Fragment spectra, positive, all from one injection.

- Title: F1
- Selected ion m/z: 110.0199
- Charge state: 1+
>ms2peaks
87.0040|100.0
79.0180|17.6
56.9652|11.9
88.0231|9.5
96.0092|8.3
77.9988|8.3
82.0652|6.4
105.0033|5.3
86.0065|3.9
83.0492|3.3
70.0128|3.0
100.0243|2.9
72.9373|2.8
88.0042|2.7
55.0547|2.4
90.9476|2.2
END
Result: Likely magnesium adduct ion: MgC2H4N3O+. A better scan would help confirm this. Observed at 38 s.

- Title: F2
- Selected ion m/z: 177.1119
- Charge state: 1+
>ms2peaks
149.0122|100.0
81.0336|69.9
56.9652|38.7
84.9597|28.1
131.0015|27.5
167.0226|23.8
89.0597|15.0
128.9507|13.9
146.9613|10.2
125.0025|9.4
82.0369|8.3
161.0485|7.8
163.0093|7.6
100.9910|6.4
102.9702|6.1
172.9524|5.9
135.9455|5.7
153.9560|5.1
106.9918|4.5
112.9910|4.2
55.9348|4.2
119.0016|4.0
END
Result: Ion formula C8H17O4+; adduct and structure open. A better scan would help confirm this. Much of the strong signal is not assigned to this ion. Observed at 43 s.

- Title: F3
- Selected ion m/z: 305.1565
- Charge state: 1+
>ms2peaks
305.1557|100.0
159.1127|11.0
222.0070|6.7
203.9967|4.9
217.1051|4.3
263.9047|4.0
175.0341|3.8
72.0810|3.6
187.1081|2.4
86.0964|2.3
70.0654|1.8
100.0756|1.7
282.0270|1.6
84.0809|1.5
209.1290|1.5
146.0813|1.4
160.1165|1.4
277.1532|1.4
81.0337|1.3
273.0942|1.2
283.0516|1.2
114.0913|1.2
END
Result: Low-mass fragments fit 86.0964 C5H12N+, 84.0809 C5H10N+, 81.0337 C5H5O+, 72.0810 C4H10N+, 70.0654 C4H8N+. Observed at 43 s.

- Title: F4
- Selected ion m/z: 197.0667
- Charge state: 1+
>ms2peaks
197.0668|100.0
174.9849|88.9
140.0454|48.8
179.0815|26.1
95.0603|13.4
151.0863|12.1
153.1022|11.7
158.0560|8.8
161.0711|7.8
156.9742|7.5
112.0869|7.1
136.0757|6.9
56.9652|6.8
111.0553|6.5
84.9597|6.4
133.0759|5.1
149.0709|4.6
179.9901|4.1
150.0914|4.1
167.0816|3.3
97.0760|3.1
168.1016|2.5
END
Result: Best ion formula, uncertain: C7H9N4O3+. Observed at 46 s.

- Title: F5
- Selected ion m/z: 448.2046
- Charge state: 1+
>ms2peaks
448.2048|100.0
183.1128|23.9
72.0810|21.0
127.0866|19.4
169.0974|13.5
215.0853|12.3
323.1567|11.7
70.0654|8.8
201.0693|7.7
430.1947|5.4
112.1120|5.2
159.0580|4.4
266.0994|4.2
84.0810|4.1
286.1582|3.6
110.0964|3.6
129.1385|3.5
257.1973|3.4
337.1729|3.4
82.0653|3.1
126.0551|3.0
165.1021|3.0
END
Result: Mass differences fit H2O to 430.1947. Tentative formulas, best first: C26H30N3O2S+ (97% of fragment height); C20H31N3NaO7+ (96% of fragment height); C17H30N5O9+ (93% of fragment height). Top candidate: [M+H]+ of C26H29N3O2S. Assuming C26H30N3O2S+: fragment formulas: 430.1947 C26H28N3OS+, 337.1729 C21H25N2S+, 323.1567 C20H23N2S+, 266.0994 C17H16NS+, 183.1128 C9H15N2O2+, 169.0974 C8H13N2O2+, 165.1021 C9H13N2O+, 159.0580 C6H11N2OS+, 129.1385 C7H17N2+, 127.0866 C6H11N2O+, 126.0551 C6H8NO2+, 112.1120 C7H14N+, 110.0964 C7H12N+, 84.0810 C5H10N+, 82.0653 C5H8N+, 72.0810 C4H10N+, 70.0654 C4H8N+. Observed at 37 s.

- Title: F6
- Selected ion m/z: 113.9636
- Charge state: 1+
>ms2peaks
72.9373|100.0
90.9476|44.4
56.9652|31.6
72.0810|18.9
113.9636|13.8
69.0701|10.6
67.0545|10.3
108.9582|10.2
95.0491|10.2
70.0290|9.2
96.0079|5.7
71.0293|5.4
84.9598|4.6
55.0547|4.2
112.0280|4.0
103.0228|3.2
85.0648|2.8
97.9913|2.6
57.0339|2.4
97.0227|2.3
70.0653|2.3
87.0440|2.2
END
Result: Likely iron adduct ion: FeC2H4NO+. Observed at 45 s.

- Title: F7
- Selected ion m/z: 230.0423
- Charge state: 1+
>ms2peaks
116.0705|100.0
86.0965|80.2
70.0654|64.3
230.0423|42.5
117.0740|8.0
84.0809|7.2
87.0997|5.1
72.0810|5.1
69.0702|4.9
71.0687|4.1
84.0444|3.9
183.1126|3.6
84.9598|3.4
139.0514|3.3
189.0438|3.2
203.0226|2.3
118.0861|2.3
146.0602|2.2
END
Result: Ion formula C10H9NNaO4+; adduct and structure open. This ion alone may not settle the call. Much of the strong signal is not assigned to this ion. Observed at 38 s.

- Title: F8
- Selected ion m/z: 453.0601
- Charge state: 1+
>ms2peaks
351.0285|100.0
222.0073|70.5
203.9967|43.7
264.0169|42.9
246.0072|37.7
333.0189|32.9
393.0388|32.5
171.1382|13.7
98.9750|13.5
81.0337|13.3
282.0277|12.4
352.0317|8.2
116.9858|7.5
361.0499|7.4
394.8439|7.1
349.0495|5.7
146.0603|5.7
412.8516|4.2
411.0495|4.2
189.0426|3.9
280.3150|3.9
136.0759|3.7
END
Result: Mass differences fit C2H4O2 to 393.0388. Low-mass fragments fit 171.1382 C10H19O2+, 81.0337 C5H5O+. Tentative formulas, best first: C18H17N2O10S+ (87% of fragment height). Observed at 41 s.

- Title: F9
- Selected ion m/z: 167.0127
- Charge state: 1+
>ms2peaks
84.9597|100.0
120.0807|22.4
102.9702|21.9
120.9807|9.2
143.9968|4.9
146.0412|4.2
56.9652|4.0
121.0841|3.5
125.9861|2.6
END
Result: Likely calcium adduct ion: CaC5H7N2O2+. Observed at 37 s.

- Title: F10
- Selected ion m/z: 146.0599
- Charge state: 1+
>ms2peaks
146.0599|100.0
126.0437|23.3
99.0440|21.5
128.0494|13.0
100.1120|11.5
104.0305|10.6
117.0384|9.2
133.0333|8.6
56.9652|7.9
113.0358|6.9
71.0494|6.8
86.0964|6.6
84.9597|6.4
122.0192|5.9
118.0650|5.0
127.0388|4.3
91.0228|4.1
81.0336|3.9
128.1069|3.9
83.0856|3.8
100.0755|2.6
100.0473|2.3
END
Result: Best ion formula, uncertain: C9H8NO+. Observed at 37 s.

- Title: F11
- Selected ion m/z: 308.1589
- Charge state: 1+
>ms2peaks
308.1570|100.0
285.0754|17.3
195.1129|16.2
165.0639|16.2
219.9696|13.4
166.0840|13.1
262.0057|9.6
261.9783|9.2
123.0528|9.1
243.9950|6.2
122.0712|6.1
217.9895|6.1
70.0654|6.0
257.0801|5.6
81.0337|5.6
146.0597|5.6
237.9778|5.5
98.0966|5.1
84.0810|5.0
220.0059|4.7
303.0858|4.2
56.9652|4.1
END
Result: Low-mass fragments fit 98.0966 C6H12N+, 84.0810 C5H10N+, 81.0337 C5H5O+, 70.0654 C4H8N+. Observed at 37 s.

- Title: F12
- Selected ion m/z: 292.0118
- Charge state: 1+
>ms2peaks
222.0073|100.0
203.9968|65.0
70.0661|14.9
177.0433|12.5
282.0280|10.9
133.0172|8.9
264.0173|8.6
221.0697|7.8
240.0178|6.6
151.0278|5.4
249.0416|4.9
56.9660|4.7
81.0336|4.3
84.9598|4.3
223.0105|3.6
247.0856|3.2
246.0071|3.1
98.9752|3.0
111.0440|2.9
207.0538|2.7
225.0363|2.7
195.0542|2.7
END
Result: Likely metal adduct ion. Observed at 40 s.

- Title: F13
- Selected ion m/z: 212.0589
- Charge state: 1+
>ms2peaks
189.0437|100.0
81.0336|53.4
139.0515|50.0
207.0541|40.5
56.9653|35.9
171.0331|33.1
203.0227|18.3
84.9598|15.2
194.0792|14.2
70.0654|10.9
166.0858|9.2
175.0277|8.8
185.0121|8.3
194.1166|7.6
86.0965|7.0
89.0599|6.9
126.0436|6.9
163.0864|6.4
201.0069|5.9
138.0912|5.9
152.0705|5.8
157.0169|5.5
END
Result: Low-mass fragments fit 89.0599 C4H9O2+, 86.0965 C5H12N+, 81.0336 C5H5O+, 70.0654 C4H8N+. Observed at 42 s.

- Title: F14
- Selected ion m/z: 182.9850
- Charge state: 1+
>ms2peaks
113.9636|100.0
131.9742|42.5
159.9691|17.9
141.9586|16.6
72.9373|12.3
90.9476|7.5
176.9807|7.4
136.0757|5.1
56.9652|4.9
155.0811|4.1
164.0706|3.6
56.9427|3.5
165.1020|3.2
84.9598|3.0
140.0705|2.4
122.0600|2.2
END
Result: Likely inorganic or metal-containing ion. Observed at 41 s.

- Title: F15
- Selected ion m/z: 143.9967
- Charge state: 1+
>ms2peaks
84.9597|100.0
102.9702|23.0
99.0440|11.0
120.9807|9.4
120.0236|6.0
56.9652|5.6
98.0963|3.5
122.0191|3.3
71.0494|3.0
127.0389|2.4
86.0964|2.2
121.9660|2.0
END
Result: Likely inorganic or metal-containing ion. A better scan would help confirm this. Observed at 43 s.

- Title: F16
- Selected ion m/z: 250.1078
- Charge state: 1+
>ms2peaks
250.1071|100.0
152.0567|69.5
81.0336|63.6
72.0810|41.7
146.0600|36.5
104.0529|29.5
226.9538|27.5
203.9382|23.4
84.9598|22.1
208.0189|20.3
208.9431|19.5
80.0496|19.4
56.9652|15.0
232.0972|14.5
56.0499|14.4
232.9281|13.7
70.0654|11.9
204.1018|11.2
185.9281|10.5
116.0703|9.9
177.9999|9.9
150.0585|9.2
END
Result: Best ion formula, uncertain: C13H16NO4+. A better scan would help confirm this. Observed at 38 s.

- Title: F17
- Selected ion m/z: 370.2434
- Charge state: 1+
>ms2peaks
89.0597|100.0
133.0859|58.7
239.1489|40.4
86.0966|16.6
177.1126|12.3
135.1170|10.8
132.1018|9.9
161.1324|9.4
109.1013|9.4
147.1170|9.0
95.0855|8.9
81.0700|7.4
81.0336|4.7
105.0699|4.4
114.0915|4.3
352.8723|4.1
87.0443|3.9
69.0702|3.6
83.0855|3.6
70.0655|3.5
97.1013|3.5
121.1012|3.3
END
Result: Best ion formula, uncertain: C17H32N5O4+. This ion alone may not settle the call. Observed at 46 s.
Assigned peaks: 81.0336: C5H5O+; 81.0700: C6H9+; 86.0966: C5H12N+; 95.0855: C7H11+; 105.0699: C8H9+; 109.1013: C8H13+; 114.0915: C6H12NO+; 132.1018: C6H14NO2+; 135.1170: C10H15+; 147.1170: C11H15+; 161.1324: C12H17+; 239.1489: C11H19N4O2+ (loss of C6H13NO2)

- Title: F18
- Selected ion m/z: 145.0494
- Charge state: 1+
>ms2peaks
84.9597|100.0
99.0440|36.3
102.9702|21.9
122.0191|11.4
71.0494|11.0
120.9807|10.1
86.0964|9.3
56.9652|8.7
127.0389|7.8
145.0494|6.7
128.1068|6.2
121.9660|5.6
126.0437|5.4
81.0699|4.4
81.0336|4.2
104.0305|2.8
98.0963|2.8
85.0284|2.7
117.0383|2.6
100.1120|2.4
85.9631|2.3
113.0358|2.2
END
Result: Best ion formula, uncertain: C6H9O4+. Much of the strong signal is not assigned to this ion. Observed at 44 s.

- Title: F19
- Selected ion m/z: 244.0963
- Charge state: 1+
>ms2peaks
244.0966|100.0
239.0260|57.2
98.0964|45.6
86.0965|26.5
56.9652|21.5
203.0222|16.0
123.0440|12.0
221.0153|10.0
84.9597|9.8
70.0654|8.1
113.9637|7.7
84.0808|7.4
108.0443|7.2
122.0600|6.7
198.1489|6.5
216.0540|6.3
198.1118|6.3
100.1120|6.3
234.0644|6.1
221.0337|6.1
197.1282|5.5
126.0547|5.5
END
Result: Low-mass fragments fit 100.1120 C6H14N+, 98.0964 C6H12N+, 86.0965 C5H12N+, 84.0808 C5H10N+, 70.0654 C4H8N+. Observed at 44 s.

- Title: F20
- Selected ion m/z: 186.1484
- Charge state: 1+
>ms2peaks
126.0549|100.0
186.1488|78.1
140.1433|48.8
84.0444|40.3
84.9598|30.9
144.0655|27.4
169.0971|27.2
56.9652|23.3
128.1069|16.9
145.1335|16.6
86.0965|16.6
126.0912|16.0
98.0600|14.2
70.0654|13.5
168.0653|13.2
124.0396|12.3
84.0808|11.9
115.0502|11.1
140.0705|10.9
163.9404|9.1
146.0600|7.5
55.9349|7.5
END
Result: C10H20NO2+; most likely C10H19NO2 as [M+H]+. No structure assigned. Much of the strong signal is not assigned to this ion. Observed at 41 s.

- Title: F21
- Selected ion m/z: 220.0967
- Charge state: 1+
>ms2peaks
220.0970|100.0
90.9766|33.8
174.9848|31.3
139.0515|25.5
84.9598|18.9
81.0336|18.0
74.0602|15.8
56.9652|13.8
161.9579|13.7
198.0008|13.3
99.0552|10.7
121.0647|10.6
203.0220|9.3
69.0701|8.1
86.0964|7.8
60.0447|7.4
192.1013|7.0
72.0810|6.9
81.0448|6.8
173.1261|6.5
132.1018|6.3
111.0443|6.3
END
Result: Best ion formula, uncertain: C12H14NO3+. Observed at 43 s.

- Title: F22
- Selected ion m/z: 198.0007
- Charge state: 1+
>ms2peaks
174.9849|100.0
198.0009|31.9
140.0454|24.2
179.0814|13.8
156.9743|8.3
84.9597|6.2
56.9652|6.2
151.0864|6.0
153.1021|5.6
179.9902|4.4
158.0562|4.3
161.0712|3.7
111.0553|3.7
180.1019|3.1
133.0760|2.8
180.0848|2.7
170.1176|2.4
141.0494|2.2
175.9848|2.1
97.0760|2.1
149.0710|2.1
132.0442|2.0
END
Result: Likely inorganic or metal-containing ion. A better scan would help confirm this. Observed at 45 s.

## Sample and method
Organism or sample type: Homo sapiens
Acquired on: Q Exactive
Study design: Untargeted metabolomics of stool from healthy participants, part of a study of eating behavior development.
Method: C18 RP-UHPLC, Q Exactive, positive mode
Clinical group: healthy
Extract: ethanol-water (9:1)
Material: stool
Project: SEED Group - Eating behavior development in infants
Tags: Metabolomics
